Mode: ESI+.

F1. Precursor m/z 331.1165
Major (33-100%) | 149.0593 [C9H9O2+] / 313.1054 [C18H17O5+ (H2O lost)] / 331.1174 [C18H19O6+ precursor]
Moderate (8-33%) | 121.0639 [C8H9O+] / 123.0426 [C7H7O2+] / 161.0611 / 240.1629 / 241.1611 / 249.1232 / 279.1326 / 295.0943 [C18H15O4+ (2 H2O lost)] / 295.1695 / 303.1155 / 315.1884
C18H19O6+; most likely C18H18O6 as [M+H]+. No structure assigned. Elutes at 2.8 min.

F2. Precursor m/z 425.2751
Major (33-100%) | 183.1478 [C10H19N2O+] / 197.1264 [C10H17N2O2+] / 211.1420 [C11H19N2O2+] / 310.2099 [C16H28N3O3+] / 425.2758 [C21H37N4O5+ precursor]
Moderate (8-33%) | 133.1068 [C4H13N4O+] / 169.1325 [C9H17N2O+] / 184.1583 / 212.1433 / 213.1210 [C10H17N2O3+] / 311.2156 / 312.1839 / 314.1487 / 423.1906
Ion formula probably C21H37N4O5+. Elutes at 2.8 min.

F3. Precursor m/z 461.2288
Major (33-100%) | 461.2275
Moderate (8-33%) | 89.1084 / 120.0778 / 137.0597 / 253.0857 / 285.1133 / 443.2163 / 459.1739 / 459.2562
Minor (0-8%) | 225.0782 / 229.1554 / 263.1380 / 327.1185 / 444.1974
Precursor loses H2O to 443.2163. By mass alone: 89.1084 C4H13N2+. Elutes at 2.9 min.

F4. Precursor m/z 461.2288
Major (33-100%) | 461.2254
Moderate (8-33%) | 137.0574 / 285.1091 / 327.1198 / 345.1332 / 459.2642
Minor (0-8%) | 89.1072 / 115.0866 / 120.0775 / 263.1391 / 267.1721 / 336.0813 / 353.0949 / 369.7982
By mass alone: 115.0866 C5H11N2O+, 89.1072 C4H13N2+. Elutes at 2.9 min.

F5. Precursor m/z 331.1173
Major (33-100%) | 149.0591 [C9H9O2+] / 161.0602 [C10H9O2+] / 331.1198 [C18H19O6+ precursor]
Moderate (8-33%) | 123.0437 [C7H7O2+] / 161.0922 / 165.0538 [C9H9O3+] / 185.1653 / 240.1551 / 249.0915 [C17H13O2+ (CH6O4 lost)] / 295.0946 [C18H15O4+ (2 H2O lost)] / 313.1118 / 314.1155 / 315.1529 / 329.1978
Ion formula probably C18H19O6+. Elutes at 2.8 min.

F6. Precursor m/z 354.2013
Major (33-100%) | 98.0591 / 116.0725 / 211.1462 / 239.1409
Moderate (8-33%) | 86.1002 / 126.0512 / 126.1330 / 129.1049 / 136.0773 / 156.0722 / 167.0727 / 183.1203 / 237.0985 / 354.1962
Ion formula probably C17H28N3O5+. A better scan would help confirm this. Elutes at 2.8 min.

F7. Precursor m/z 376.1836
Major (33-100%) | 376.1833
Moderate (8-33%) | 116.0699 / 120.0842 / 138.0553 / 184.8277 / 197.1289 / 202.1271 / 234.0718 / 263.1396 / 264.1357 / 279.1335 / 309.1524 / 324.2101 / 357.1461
Ion formula probably C19H26N3O5+. A better scan would help confirm this. Elutes at 2.8 min.

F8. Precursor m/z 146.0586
Major (33-100%) | 118.0651 [C8H8N+ (CO lost)] / 146.0590 [C9H8NO+ precursor]
Minor (0-8%) | 91.0554 [C7H7+ (C2HNO lost)] / 117.0547 / 118.0327 / 119.0751 / 121.9694 / 130.0864 / 136.0292 / 138.1471
Ion formula C9H8NO+; adduct and structure open. A better scan would help confirm this. Elutes at 2.9 min.

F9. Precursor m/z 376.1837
Major (33-100%) | 86.1008 / 263.1390 [C14H19N2O3+] / 376.1832 [C19H26N3O5+ precursor]
Moderate (8-33%) | 107.0880 / 116.0703 [C5H10NO2+] / 166.0250 / 212.1153 [C13H14N3+] / 233.1253 [C13H17N2O2+] / 234.1291 [C17H16N+] / 236.1289 [C13H18NO3+] / 264.1360 [C18H18NO+] / 272.1470 [C13H22NO5+] / 374.1714 / 374.2129
C19H26N3O5+; most likely C19H25N3O5 as [M+H]+. No structure assigned. A better scan would help confirm this. Elutes at 2.8 min.

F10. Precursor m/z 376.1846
Major (33-100%) | 376.1831 [C19H26N3O5+ precursor]
Moderate (8-33%) | 84.0458 [C4H6NO+] / 86.0975 [C5H12N+] / 116.0695 [C5H10NO2+] / 129.1020 [C6H13N2O+] / 144.0786 [C10H10N+] / 147.1180 / 233.1288 / 235.1003 / 279.1306 [C14H19N2O4+ (C5H7NO lost)] / 322.1981 / 329.1442 / 347.1570 [C18H23N2O5+ (CH3N lost)] / 361.1707
C19H26N3O5+; most likely C19H25N3O5 as [M+H]+. No structure assigned. A better scan would help confirm this. Elutes at 2.8 min.

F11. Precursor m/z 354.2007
Major (33-100%) | 116.0707 [C5H10NO2+] / 126.0536 [C6H8NO2+] / 211.1447 / 239.1391 [C12H19N2O3+]
Moderate (8-33%) | 86.0973 [C5H12N+] / 164.0693 [C9H10NO2+] / 210.1130 [C11H16NO3+] / 267.0808 / 285.1100 / 288.0701 / 313.6864 / 319.1330 / 352.1165 / 354.1967 [C17H28N3O5+ precursor]
Ion formula probably C17H28N3O5+. A better scan would help confirm this. Elutes at 2.8 min.

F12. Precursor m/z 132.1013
Major (33-100%) | 86.0977 [C5H12N+ (CH2O2 lost)] / 132.1017 [C6H14NO2+ precursor]
Moderate (8-33%) | 87.1008 / 113.9635
Tentatively Leucine, CC(C)CC(N)C(=O)O or a related isomer (C6H13NO2, [M+H]+). Likely class: Carboxylic acids and derivatives. Elutes at 2.8 min.
Possible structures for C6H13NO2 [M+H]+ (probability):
Leucine, CC(C)CC(N)C(=O)O: 0.61
Isoleucine, CCC(C)C(N)C(=O)O: 0.07
none of these: 0.32

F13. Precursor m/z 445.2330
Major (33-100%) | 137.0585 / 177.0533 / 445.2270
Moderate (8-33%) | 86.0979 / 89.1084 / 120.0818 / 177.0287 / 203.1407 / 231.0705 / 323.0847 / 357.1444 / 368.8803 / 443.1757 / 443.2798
Tentative formulas, best first: C24H33N2O6+ (score 0.36, explains 58%). By mass alone: 89.1084 C4H13N2+. Elutes at 2.9 min.

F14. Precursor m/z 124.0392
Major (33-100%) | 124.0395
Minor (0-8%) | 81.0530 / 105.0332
Ion formula probably C6H6NO2+. A better scan would help confirm this. Elutes at 2.8 min.

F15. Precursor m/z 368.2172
Major (33-100%) | 120.0817 [C8H10N+] / 140.0694 [C7H10NO2+] / 173.1271 [C8H17N2O2+] / 201.1212 [C9H17N2O3+] / 253.1528 [C13H21N2O3+]
Moderate (8-33%) | 86.0970 [C5H12N+] / 112.0784 / 116.0680 / 166.0903 / 207.1167 [C16H15+] / 225.1557 / 236.1115 / 291.1690 [C16H23N2O3+ (C2H7NO2 lost)] / 339.2104
Ion formula probably C18H30N3O5+. Elutes at 2.9 min.

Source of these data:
Sample origin: Mus musculus
Mass spectrometer: maXis
Sample: antibiotics: none; health: FVB, NASH driven HCC; material: feces; time: 5 months; extract: ethanol-water (9:1); treatment: high-fat diet; strain: C57Bl/6; method: reverse phase C18, ESI positive, maXis Impact HD
Project: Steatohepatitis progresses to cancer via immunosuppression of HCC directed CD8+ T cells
